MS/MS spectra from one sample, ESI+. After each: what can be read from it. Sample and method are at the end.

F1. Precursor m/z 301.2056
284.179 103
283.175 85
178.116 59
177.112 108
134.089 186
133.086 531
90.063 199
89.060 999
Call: [M+NH4]+ of C12H26O7, probably Hexaethylene glycol, OCCOCCOCCOCCOCCOCCO. Class: Organooxygen compounds. The selected precursor is its M+1 isotope peak. Estimated probability 0.86. RT 542 s.

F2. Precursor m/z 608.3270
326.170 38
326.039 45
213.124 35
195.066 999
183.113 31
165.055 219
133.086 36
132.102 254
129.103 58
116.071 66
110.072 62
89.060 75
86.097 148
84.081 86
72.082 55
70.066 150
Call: Fragments with one fitting formula: 116.071 C5H10NO2+, 89.060 C4H9O2+, 86.097 C5H12N+, 84.081 C5H10N+, 72.082 C4H10N+, 70.066 C4H8N+. RT 544 s.

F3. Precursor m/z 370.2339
370.235 999 C18H32N3O5+ (precursor)
355.071 72
352.252 43
324.229 158 C17H30N3O3+ (loss of CH2O2)
285.010 232
255.182 31
221.081 104
208.060 33
203.070 39 C12H11O3+
162.055 56 C9H8NO2+
156.077 147 C6H10N3O2+
148.112 304 C10H14N+
142.098 62 C6H12N3O+
136.076 32 C8H10NO+
130.087 60 C6H12NO2+
129.103 94 C6H13N2O+
128.071 37 C6H10NO2+
120.081 67 C8H10N+
116.071 189 C5H10NO2+
112.087 37 C5H10N3+
110.072 214 C5H8N3+
91.058 198
86.097 165 C5H12N+
84.081 198 C5H10N+
84.045 42 C4H6NO+
73.048 188
72.082 91 C4H10N+
70.066 186 C4H8N+
Call: Tentative composition C18H32N3O5+. Estimated probability 0.82. RT 546 s.

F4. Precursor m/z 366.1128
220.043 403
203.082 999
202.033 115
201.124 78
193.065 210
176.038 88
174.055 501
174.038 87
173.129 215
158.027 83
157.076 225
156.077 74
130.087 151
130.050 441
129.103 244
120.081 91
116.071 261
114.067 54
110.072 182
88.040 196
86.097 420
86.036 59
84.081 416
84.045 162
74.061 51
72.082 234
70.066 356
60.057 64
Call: Fragments with one fitting formula: 157.076 C10H9N2+, 156.077 C6H10N3O2+, 130.050 C5H8NO3+, 120.081 C8H10N+, 116.071 C5H10NO2+, 88.040 C3H6NO2+, 86.097 C5H12N+, 84.081 C5H10N+, 84.045 C4H6NO+, 74.061 C3H8NO+, 72.082 C4H10N+, 70.066 C4H8N+. Tentative formulas, best first: C16H20N3O5S+ (100% of fragment height). RT 540 s.

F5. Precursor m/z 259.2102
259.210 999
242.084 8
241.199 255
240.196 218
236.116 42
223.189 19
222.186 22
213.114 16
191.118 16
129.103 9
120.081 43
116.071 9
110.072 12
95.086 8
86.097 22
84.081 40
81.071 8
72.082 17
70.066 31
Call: Losses from the precursor: H2O to 241.199. RT 541 s.

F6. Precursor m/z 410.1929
229.119 43 C10H17N2O4+
206.082 30
204.066 30
201.124 999 C9H17N2O3+
183.113 47 C9H15N2O2+
182.082 112 C9H12NO3+
165.055 81 C9H9O3+
156.102 44 C8H14NO2+
156.077 131 C6H10N3O2+
141.103 44 C7H13N2O+
136.076 114 C8H10NO+
130.087 54 C6H12NO2+
129.103 113 C6H13N2O+
120.081 55 C8H10N+
116.071 143 C5H10NO2+
110.072 116 C5H8N3+
102.056 36
88.040 47 C3H6NO2+
86.097 283 C5H12N+
84.081 187 C5H10N+
84.045 46 C4H6NO+
72.082 150 C4H10N+
70.066 232 C4H8N+
Call: [M+H]+ of C19H27N3O7; a weak lead is Asp-Ile-Tyr, CCC(C)C(NC(=O)C(N)CC(=O)O)C(=O)NC(Cc1ccc(O)cc1)C(=O)O or something close to it. Class: Polypeptides. Estimated probability 0.52. RT 536 s.
Ranked candidates for C19H27N3O7 [M+H]+: 0.32 Asp-Ile-Tyr, CCC(C)C(NC(=O)C(N)CC(=O)O)C(=O)NC(Cc1ccc(O)cc1)C(=O)O; 0.08 Asp-Leu-Tyr, CC(C)CC(NC(=O)C(N)CC(=O)O)C(=O)NC(Cc1ccc(O)cc1)C(=O)O; 0.60 not listed

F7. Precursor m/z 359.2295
325.176 44
229.155 42 C11H21N2O3+
228.135 75 C10H18N3O3+
200.140 999 C9H18N3O2+
183.113 171 C9H15N2O2+
155.118 132 C8H15N2O+
141.102 65 C7H13N2O+
132.102 61 C6H14NO2+
129.103 60 C6H13N2O+
116.071 106 C5H10NO2+
110.072 31
102.055 33
86.097 479 C5H12N+
84.081 75 C5H10N+
72.082 42 C4H10N+
70.066 125 C4H8N+
Call: [M+H]+ of C16H30N4O5; a weak lead is Asn-Leu-Ile, CCC(C)C(NC(=O)C(CC(C)C)NC(=O)C(N)CC(N)=O)C(=O)O or something close to it. Class: Polypeptides. Estimated probability 0.52. RT 538 s.

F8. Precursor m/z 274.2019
274.203 999 C14H28NO4+ (precursor)
256.192 365 C14H26NO3+ (loss of H2O)
255.171 20
238.181 52 C14H24NO2+ (loss of 2 H2O)
212.165 35 C12H22NO2+ (loss of C2H6O2)
175.120 20
156.077 28
149.108 16
147.113 14
136.076 17 C8H10NO+
130.087 38 C6H12NO2+
129.103 71
128.071 22 C6H10NO2+
120.081 62 C8H10N+
116.071 64 C5H10NO2+
114.068 21
112.114 19
112.089 18
110.073 79
88.041 17
86.098 100
84.083 189
84.046 33
82.067 16
72.083 68
70.067 135
70.063 21
69.072 15
Call: Likely formula C14H27NO4 ([M+H]+, ion C14H28NO4+). A better scan would help confirm this. Estimated probability 0.87. RT 535 s.

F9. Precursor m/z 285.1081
260.104 39
239.103 64 C11H15N2O4+ (loss of CH2O2)
197.129 416 C10H17N2O2+ (loss of C2O4)
178.116 32
178.087 75 C10H12NO2+
151.123 31
135.091 58
134.097 999 C9H12N+
133.086 224 C6H13O3+
130.087 163 C6H12NO2+
129.103 67 C6H13N2O+
116.071 168 C5H10NO2+
110.072 34
91.064 97
90.064 366
89.060 880 C4H9O2+
86.097 48 C5H12N+
84.081 348 C5H10N+
72.082 35
70.066 260 C4H8N+
Call: Tentative composition C12H17N2O6+. Estimated probability 0.62. RT 545 s.

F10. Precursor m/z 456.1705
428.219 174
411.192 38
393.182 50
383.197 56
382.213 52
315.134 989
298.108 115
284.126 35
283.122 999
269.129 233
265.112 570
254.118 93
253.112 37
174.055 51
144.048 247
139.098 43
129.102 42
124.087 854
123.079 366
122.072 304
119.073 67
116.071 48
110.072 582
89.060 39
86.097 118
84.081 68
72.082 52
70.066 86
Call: Tentative formulas, best first: C22H31KN3O3S+ (96% of fragment height); C22H26N5O4S+ (93% of fragment height). Top candidate: [M+K]+ of C22H31N3O3S. If C22H31KN3O3S+: fragments: 382.213 C22H28N3O3+, 283.122 C15H20KN2O+, 265.112 C15H18KN2+, 254.118 C16H16NO2+, 174.055 C10H8NO2+, 144.048 C6H10NOS+, 129.102 C6H13N2O+, 124.087 C6H10N3+, 122.072 C6H8N3+, 116.071 C5H10NO2+, 110.072 C5H8N3+, 86.097 C5H12N+, 84.081 C5H10N+, 72.082 C4H10N+, 70.066 C4H8N+. RT 545 s.

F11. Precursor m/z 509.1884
492.250 150
480.202 35
435.192 224
364.118 134
318.143 49
317.140 191
316.137 166 C9H22N3O9+
315.134 80 C17H19N2O4+
281.088 248
279.134 116 C14H19N2O4+
271.135 48 C17H19O3+
270.132 61
269.129 44 C16H17N2O2+
253.092 37
237.098 170
231.061 197 C8H11N2O6+
209.104 44
208.072 45 C9H10N3O3+
191.093 34
158.045 43 C6H8NO4+
136.076 999 C8H10NO+
129.139 369 C7H17N2+
116.071 317 C5H10NO2+
112.112 138 C7H14N+
110.072 42 C5H8N3+
86.097 60 C5H12N+
84.081 76 C5H10N+
72.082 36
Call: Likely formula C22H28N4O10 ([M+H]+, ion C22H29N4O10+). A better scan would help confirm this. Estimated probability 0.92. RT 535 s.
Ranked candidates for C22H28N4O10 [M+H]+: 0.20 NC(CC(=O)O)C(=O)NC(CC(=O)O)C(=O)NC(Cc1ccc(O)cc1)C(=O)N1CCCC1C(=O)O (in silico); 0.80 not listed

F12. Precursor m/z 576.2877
344.146 127 C14H22N3O7+
326.172 82 C15H24N3O5+
283.176 60
215.138 213
215.103 616 C9H15N2O4+
213.124 69 C10H17N2O3+
201.124 86 C9H17N2O3+
197.129 81 C10H17N2O2+
195.065 61 C10H11O4+
187.144 80
187.108 999 C8H15N2O3+
156.077 90 C6H10N3O2+
136.076 82 C8H10NO+
133.086 161 C6H13O3+
130.087 65 C6H12NO2+
129.103 181 C6H13N2O+
128.071 86 C6H10NO2+
120.081 58 C8H10N+
120.066 131 C4H10NO3+
116.071 143 C5H10NO2+
110.072 165 C5H8N3+
102.056 195 C4H8NO2+
89.060 315 C4H9O2+
86.097 465 C5H12N+
84.081 249 C5H10N+
84.045 74 C4H6NO+
72.082 269 C4H10N+
70.066 290 C4H8N+
Call: Likely formula C24H41N5O11 ([M+H]+, ion C24H42N5O11+). Estimated probability 0.84. RT 543 s.
Ranked candidates for C24H41N5O11 [M+H]+: 0.11 CC(C)CC(NC(=O)C(CCC(=O)O)NC(=O)C(NC(=O)C(N)CC(=O)O)C(C)C)C(=O)NC(C(=O)O)C(C)O (in silico); 0.89 not listed

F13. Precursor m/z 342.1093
342.109 404 C17H16N3O5+ (precursor)
324.147 71
296.151 46
296.103 359 C16H14N3O3+ (loss of CH2O2)
229.155 37
227.176 55
201.124 58
199.181 253
188.071 40 C11H10NO2+
187.039 80 C11H7O3+
156.077 292 C6H10N3O2+
147.113 35
138.066 48 C6H8N3O+
136.076 50 C8H10NO+
130.087 67
129.103 132
120.081 73 C8H10N+
116.071 506 C5H10NO2+
114.067 109 C4H8N3O+
112.087 72 C5H10N3+
110.072 999 C5H8N3+
95.061 61 C5H7N2+
88.040 41 C3H6NO2+
86.097 548
84.081 287 C5H10N+
84.045 72 C4H6NO+
72.082 145
70.066 343 C4H8N+
Call: Likely formula C17H15N3O5 ([M+H]+, ion C17H16N3O5+). Estimated probability 0.70. RT 534 s.

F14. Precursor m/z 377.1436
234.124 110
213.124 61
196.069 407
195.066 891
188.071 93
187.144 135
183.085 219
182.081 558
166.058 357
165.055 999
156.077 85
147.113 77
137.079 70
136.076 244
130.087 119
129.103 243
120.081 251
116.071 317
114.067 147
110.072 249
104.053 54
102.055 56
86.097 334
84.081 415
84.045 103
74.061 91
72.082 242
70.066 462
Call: Tentative composition C19H22NO7+. The selected precursor is its M+1 isotope peak. Estimated probability 0.80. RT 539 s.

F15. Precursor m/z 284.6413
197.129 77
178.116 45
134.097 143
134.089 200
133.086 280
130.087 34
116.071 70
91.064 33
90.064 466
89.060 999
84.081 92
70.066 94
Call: Fragments with one fitting formula: 84.081 C5H10N+, 70.066 C4H8N+. RT 544 s.

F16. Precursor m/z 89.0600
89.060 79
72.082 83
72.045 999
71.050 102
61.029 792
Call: Likely formula C4H8O2 ([M+H]+, ion C4H9O2+). RT 544 s.

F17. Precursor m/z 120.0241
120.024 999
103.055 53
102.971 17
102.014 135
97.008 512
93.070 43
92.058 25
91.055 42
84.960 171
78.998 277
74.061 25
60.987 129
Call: Losses from the precursor: H2O to 102.014. RT 533 s.

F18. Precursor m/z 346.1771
346.177 293 C18H24N3O4+ (precursor)
328.166 368 C18H22N3O3+ (loss of H2O)
286.155 56 C16H20N3O2+ (loss of C2H4O2)
241.134 66 C15H17N2O+
223.123 35
215.139 96 C10H19N2O3+
211.108 57 C10H15N2O3+
201.124 793 C9H17N2O3+
187.144 999 C9H19N2O2+
187.108 47 C8H15N2O3+
183.113 61 C9H15N2O2+
159.113 66 C7H15N2O2+
156.077 80 C6H10N3O2+
155.118 363 C8H15N2O+
142.086 82 C7H12NO2+
130.087 45 C6H12NO2+
129.103 51 C6H13N2O+
128.071 109 C6H10NO2+
116.071 63 C5H10NO2+
113.108 98 C6H13N2+
110.072 69 C5H8N3+
101.071 71 C4H9N2O+
98.097 34
86.097 169 C5H12N+
84.081 160 C5H10N+
74.061 35
72.082 57 C4H10N+
70.066 100 C4H8N+
Call: Likely formula C18H23N3O4 ([M+H]+, ion C18H24N3O4+). Estimated probability 0.85. RT 536 s.
Ranked candidates for C18H23N3O4 [M+H]+: 0.13 CC(=O)NC(CCCCNCC(=O)c1c[nH]c2ccccc12)C(=O)O (in silico); 0.87 not listed

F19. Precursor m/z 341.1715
341.173 999 C16H25N2O6+ (precursor)
296.103 90
295.139 64
250.054 386
245.113 57 C10H17N2O5+ (loss of C6H8O)
228.062 48
201.124 64 C9H17N2O3+
183.150 81 C10H19N2O+
156.077 235
147.113 49 C6H15N2O2+
146.165 244
136.076 49 C8H10NO+
130.087 109 C6H12NO2+
129.139 63 C7H17N2+
129.103 167 C6H13N2O+
128.071 97 C6H10NO2+
120.081 100 C8H10N+
116.071 243 C5H10NO2+
114.067 57
112.113 54 C7H14N+
110.072 467
88.040 60 C3H6NO2+
86.097 313 C5H12N+
84.081 437 C5H10N+
84.045 101 C4H6NO+
82.066 48 C5H8N+
72.082 265 C4H10N+
70.066 453 C4H8N+
Call: The ion is C16H25N2O6+. Estimated probability 0.93. RT 535 s.
Ranked candidates for C16H24N2O6 [M+H]+: 0.11 Miridesap, O=C(O)C1CCCN1C(=O)CCCCC(=O)N1CCCC1C(=O)O; 0.89 not listed

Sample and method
Organism or sample type: Mus musculus
MS platform: Q-Exactive
Study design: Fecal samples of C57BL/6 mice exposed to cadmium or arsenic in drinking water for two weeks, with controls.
Time: 2 weeks exposure
Method: nanoLC Q-Exactive positive DDA
Medium: drinking water
Strain: C57BL/6
Material: feces
Title: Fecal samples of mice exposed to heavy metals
